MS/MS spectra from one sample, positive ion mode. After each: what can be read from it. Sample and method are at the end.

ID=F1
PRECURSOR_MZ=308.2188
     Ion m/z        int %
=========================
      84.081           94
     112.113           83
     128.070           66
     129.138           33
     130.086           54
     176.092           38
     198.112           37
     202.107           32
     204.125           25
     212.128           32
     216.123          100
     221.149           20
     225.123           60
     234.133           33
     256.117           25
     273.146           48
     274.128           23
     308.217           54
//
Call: Likely formula C13H29N3O5 ([M+H]+, ion C13H30N3O5+). RT 13 s.
Possible structures for C13H29N3O5 [M+H]+ (probability): NCCCNCCCCNCC(=O)C(O)C(O)C(O)CO (in silico): 0.17; not listed: 0.83
Assigned peaks: 308.217 = precursor; 234.133 = C10H20NO5+; 221.149 = C9H21N2O4+; 216.123 = C10H18NO4+; 212.128 = C11H18NO3+; 204.125 = C12H16N2O+•; 198.112 = C10H16NO3+; 176.092 = C7H14NO4+; 130.086 = C6H12NO2+; 129.138 = C7H17N2+; 128.070 = C6H10NO2+; 112.113 = C7H14N+; 84.081 = C5H10N+

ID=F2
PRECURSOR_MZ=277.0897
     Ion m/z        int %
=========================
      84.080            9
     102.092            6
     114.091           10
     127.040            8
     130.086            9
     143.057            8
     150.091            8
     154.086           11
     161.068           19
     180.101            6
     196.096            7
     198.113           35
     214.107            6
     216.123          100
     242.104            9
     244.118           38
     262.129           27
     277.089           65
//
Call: The ion is C9H18NaO8+. A better scan would help confirm this. Much of the strong signal is not assigned to this ion. RT 17 s.

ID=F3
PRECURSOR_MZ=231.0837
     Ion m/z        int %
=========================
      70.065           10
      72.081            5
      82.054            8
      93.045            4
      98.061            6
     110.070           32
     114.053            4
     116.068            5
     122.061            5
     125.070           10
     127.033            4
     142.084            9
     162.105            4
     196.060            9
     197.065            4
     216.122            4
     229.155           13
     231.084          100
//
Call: Low-mass fragments fit 93.045 C5H5N2+, 72.081 C4H10N+, 70.065 C4H8N+. Possible markers: 70.065 (proline immonium). RT 20 s.

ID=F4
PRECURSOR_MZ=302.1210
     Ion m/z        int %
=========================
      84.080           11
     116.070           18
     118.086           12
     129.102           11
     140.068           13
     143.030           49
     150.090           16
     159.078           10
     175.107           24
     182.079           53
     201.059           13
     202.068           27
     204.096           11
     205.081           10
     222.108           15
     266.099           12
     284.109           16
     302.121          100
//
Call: Likely formula C11H21NO7 ([M+Na]+, ion C11H21NNaO7+). RT 20 s.

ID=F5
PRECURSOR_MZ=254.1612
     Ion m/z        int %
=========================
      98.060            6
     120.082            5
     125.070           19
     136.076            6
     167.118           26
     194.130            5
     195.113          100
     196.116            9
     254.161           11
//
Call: [M+H]+ of C11H19N5O2; a weak lead is Verpacamide A, NC(N)=NCCCC1NC(=O)C2CCCN2C1=O or something close to it. Class: Carboxylic acids and derivatives. RT 26 s.
Possible structures for C11H19N5O2 [M+H]+ (probability): Verpacamide A, NC(N)=NCCCC1NC(=O)C2CCCN2C1=O: 0.68; not listed: 0.32
Assigned peaks: 254.161 = precursor; 195.113 = C10H15N2O2+; 167.118 = C9H15N2O+; 136.076 = C8H10NO+; 125.070 = C6H9N2O+; 98.060 = C5H8NO+

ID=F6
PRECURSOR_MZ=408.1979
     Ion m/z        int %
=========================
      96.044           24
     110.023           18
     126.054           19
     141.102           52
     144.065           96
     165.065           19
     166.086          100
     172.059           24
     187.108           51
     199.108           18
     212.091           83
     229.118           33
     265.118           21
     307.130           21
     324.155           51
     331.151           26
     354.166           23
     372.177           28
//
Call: Likely formula C16H29N3O9 ([M+H]+, ion C16H30N3O9+). RT 35 s.
Assigned peaks: 372.177 = C16H26N3O7+; 354.166 = C16H24N3O6+; 324.155 = C15H22N3O5+; 265.118 = C13H17N2O4+; 229.118 = C10H17N2O4+; 212.091 = C10H14NO4+; 199.108 = C9H15N2O3+; 187.108 = C8H15N2O3+; 172.059 = C7H10NO4+; 166.086 = C9H12NO2+; 165.065 = C8H9N2O2+; 144.065 = C6H10NO3+; 141.102 = C7H13N2O+; 126.054 = C6H8NO2+; 110.023 = C5H4NO2+; 96.044 = C5H6NO+

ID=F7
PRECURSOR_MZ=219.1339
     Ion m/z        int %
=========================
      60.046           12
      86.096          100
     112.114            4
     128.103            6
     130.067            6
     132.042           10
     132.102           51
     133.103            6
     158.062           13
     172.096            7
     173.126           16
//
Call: Likely formula C9H18N2O4 ([M+H]+, ion C9H19N2O4+). Class: Carboxylic acids and derivatives. A better scan would help confirm this. RT 35 s.
Possible structures for C9H18N2O4 [M+H]+ (probability): Serylleucine, CC(C)CC(NC(=O)C(N)CO)C(=O)O: 0.17; Ser-Ile, CCC(C)C(NC(=O)C(N)CO)C(=O)O: 0.05; Leu-Ser, CC(C)CC(N)C(=O)NC(CO)C(=O)O: 0.03; not listed: 0.75
Assigned peaks: 172.096 = C8H14NO3+; 132.102 = C6H14NO2+; 86.096 = C5H12N+

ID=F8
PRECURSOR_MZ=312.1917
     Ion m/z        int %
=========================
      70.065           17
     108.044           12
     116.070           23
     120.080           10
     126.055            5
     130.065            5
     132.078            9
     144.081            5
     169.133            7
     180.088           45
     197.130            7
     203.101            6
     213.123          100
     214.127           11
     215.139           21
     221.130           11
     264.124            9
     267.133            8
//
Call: [M+H]+ of C15H25N3O4; a weak lead is Val-pro-pro, CC(C)C(N)C(=O)N1CCCC1C(=O)N1CCCC1C(=O)O or something close to it. Class: Polypeptides. RT 45 s.
Possible structures for C15H25N3O4 [M+H]+ (probability): Val-pro-pro, CC(C)C(N)C(=O)N1CCCC1C(=O)N1CCCC1C(=O)O: 0.60; not listed: 0.40
Assigned peaks: 267.133 = C13H19N2O4+; 215.139 = C10H19N2O3+; 213.123 = C10H17N2O3+; 169.133 = C9H17N2O+; 144.081 = C10H10N+; 130.065 = C9H8N+; 126.055 = C6H8NO2+; 120.080 = C8H10N+; 116.070 = C5H10NO2+; 108.044 = C6H6NO+; 70.065 = C4H8N+

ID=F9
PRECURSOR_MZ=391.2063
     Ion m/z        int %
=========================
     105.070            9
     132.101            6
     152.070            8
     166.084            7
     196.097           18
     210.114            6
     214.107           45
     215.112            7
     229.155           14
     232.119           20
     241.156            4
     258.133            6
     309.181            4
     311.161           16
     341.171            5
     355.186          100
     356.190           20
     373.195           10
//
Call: Likely formula C17H30N2O8 ([M+H]+, ion C17H31N2O8+). A better scan would help confirm this. RT 45 s.
Assigned peaks: 373.195 = C17H29N2O7+; 355.186 = C17H27N2O6+; 341.171 = C16H25N2O6+; 311.161 = C15H23N2O5+; 309.181 = C16H25N2O4+; 258.133 = C12H20NO5+; 232.119 = C10H18NO5+; 229.155 = C11H21N2O3+; 214.107 = C10H16NO4+; 196.097 = C10H14NO3+; 152.070 = C8H10NO2+; 132.101 = C6H14NO2+; 105.070 = C8H9+

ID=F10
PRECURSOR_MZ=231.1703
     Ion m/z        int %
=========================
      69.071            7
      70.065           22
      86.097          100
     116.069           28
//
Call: [M+H]+ of C11H22N2O3; a weak lead is H-Ile-Val-OH, CCC(C)C(N)C(=O)NC(C(=O)O)C(C)C or something close to it. Class: Carboxylic acids and derivatives. RT 46 s.
Possible structures for C11H22N2O3 [M+H]+ (probability): H-Ile-Val-OH, CCC(C)C(N)C(=O)NC(C(=O)O)C(C)C: 0.11; Leucylvaline, CC(C)CC(N)C(=O)NC(C(=O)O)C(C)C: 0.09; not listed: 0.80
Assigned peaks: 86.097 = C5H12N+; 70.065 = C4H8N+; 69.071 = C5H9+

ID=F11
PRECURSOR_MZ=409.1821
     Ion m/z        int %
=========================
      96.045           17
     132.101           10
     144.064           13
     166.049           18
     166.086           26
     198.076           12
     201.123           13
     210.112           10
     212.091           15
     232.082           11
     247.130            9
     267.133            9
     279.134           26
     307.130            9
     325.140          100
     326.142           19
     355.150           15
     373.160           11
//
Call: Tentative composition C16H29N2O10+. RT 51 s.
Possible structures for C16H28N2O10 [M+H]+ (probability): CC(C)CC(NC(=O)C(CC(=O)O)NCC(=O)C(O)C(O)C(O)CO)C(=O)O (in silico): 0.06; N-(1-deoxyfructos-1-yl)-isoleucyl-aspartate, CCC(C)C(NCC1(O)OCC(O)C(O)C1O)C(=O)NC(CC(=O)O)C(=O)O: 0.04; not listed: 0.90
Assigned peaks: 373.160 = C16H25N2O8+; 355.150 = C16H23N2O7+; 325.140 = C15H21N2O6+; 279.134 = C14H19N2O4+; 267.133 = C13H19N2O4+; 232.082 = C9H14NO6+; 212.091 = C10H14NO4+; 210.112 = C11H16NO3+; 201.123 = C9H17N2O3+; 198.076 = C9H12NO4+; 166.086 = C9H12NO2+; 166.049 = C8H8NO3+; 96.045 = C5H6NO+

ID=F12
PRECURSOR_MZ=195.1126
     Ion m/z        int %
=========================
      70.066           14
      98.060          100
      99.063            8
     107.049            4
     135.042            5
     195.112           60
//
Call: The ion is C10H15N2O2+. A better scan would help confirm this. RT 55 s.
Assigned peaks: 195.112 = precursor; 107.049 = C7H7O+; 98.060 = C5H8NO+; 70.066 = C4H8N+

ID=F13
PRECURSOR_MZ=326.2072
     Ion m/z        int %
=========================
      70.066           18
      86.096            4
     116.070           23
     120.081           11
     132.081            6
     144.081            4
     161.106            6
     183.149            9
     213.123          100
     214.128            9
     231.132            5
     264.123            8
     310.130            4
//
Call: [M+H]+ of C16H27N3O4; a weak lead is Ile-Pro-Pro, CCC(C)C(N)C(=O)N1CCCC1C(=O)N1CCCC1C(=O)O or something close to it. RT 57 s.
Possible structures for C16H27N3O4 [M+H]+ (probability): Ile-Pro-Pro, CCC(C)C(N)C(=O)N1CCCC1C(=O)N1CCCC1C(=O)O: 0.34; Leu-Pro-Pro, CC(C)CC(N)C(=O)N1CCCC1C(=O)N1CCCC1C(=O)O: 0.30; not listed: 0.36
Assigned peaks: 213.123 = C10H17N2O3+; 183.149 = C10H19N2O+; 144.081 = C10H10N+; 132.081 = C9H10N+; 120.081 = C8H10N+; 116.070 = C5H10NO2+; 86.096 = C5H12N+; 70.066 = C4H8N+

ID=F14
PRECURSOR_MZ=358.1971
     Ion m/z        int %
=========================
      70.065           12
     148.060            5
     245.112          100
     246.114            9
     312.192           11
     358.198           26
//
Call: [M+H]+ of C16H27N3O6; a weak lead is Ile-Pro-Glu, CCC(C)C(N)C(=O)N1CCCC1C(=O)NC(CCC(=O)O)C(=O)O or something close to it. RT 63 s.
Possible structures for C16H27N3O6 [M+H]+ (probability): Ile-Pro-Glu, CCC(C)C(N)C(=O)N1CCCC1C(=O)NC(CCC(=O)O)C(=O)O: 0.12; Leu-Pro-Glu, CC(C)CC(N)C(=O)N1CCCC1C(=O)NC(CCC(=O)O)C(=O)O: 0.10; not listed: 0.78
Assigned peaks: 358.198 = precursor; 312.192 = C15H26N3O4+; 245.112 = C10H17N2O5+; 148.060 = C5H10NO4+; 70.065 = C4H8N+

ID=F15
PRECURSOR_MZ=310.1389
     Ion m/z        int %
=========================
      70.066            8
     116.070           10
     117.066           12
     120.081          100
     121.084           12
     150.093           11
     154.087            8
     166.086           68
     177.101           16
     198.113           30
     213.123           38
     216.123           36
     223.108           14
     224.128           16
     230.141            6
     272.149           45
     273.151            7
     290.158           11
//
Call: Tentative composition C14H20N3O5+. A better scan would help confirm this. RT 66 s.
Possible structures for C14H19N3O5 [M+H]+ (probability): Ser-Gly-Phe, NC(CO)C(=O)NCC(=O)NC(Cc1ccccc1)C(=O)O: 0.40; not listed: 0.60
Assigned peaks: 224.128 = C12H18NO3+; 223.108 = C11H15N2O3+; 216.123 = C10H18NO4+; 213.123 = C10H17N2O3+; 166.086 = C9H12NO2+; 154.087 = C8H12NO2+; 120.081 = C8H10N+; 117.066 = C4H9N2O2+; 116.070 = C5H10NO2+; 70.066 = C4H8N+

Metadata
Source given for the study: food metagenome
MS platform: maXis
Extract: ethanol-water (19:1)
Setting: solid material, frozen
Material: Miso_fermented_soybean_paste
Food category: food_source_plant
Method: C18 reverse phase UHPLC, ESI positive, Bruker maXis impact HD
Project: GFOP - Food - Beverage - Data set 1
